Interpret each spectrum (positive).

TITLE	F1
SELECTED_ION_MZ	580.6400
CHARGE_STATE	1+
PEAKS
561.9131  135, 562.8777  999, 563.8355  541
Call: The ion is C39H82NO+. A better scan would help confirm this. Elutes at 68.1 min.

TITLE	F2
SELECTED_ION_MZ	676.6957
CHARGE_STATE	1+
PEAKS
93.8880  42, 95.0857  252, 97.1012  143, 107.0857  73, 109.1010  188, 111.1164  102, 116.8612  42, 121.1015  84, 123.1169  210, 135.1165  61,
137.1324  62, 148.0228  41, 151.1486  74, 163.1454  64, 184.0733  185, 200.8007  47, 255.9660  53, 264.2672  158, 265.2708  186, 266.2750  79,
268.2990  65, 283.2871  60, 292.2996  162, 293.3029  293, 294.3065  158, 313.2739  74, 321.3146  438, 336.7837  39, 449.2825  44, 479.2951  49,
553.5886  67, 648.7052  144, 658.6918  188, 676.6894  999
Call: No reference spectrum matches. No confident formula. Precursor loses CO to 648.7052. By mass alone: 151.1486 C11H19+, 137.1324 C10H17+, 135.1165 C10H15+, 123.1169 C9H15+, 121.1015 C9H13+, 111.1164 C8H15+, 109.1010 C8H13+, 107.0857 C8H11+, 97.1012 C7H13+, 95.0857 C7H11+. Elutes at 68.1 min.

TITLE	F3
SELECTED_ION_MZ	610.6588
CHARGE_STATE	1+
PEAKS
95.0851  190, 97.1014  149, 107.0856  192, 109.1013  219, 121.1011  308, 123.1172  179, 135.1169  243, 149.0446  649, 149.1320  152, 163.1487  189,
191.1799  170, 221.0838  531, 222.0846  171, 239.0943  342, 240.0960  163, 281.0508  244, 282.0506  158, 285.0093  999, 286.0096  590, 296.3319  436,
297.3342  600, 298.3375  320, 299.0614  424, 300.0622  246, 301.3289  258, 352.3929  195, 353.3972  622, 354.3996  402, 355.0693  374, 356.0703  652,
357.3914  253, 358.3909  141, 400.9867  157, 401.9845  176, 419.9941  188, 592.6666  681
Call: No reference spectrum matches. No confident formula. By mass alone: 163.1487 C12H19+, 149.1320 C11H17+, 135.1169 C10H15+, 123.1172 C9H15+, 121.1011 C9H13+, 109.1013 C8H13+, 107.0856 C8H11+, 97.1014 C7H13+, 95.0851 C7H11+. Elutes at 68.1 min.

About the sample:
Species: Homo sapiens
Instrument: LTQ Orbitrap Velos
Preparation in this study: MPLEx chloroform/methanol extraction of cell monolayers; lipid (organic) phase analysed by LC-MS/MS on an LTQ Orbitrap Velos, positive mode, HSS T3 column.
Run details: time: 0 h; material: primary human airway epithelial cells; method: lipidomics LC-MS/MS positive mode, HSS T3 column, LTQ Orbitrap Velos; treatment: mock infection
Study: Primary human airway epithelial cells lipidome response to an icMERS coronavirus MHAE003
